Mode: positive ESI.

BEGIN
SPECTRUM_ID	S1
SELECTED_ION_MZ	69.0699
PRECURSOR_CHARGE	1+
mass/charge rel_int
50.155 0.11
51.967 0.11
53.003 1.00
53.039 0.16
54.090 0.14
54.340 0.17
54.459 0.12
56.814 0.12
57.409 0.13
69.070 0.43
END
Tentative composition C5H9+. This scan alone may not settle the call. Elutes at 563 s.

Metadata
Source: Homo sapiens
Run details: material: stool; method: LC-MS/MS positive, data-dependent MS2 setting IE0; treatment: vegan diet; extract: wet
Project: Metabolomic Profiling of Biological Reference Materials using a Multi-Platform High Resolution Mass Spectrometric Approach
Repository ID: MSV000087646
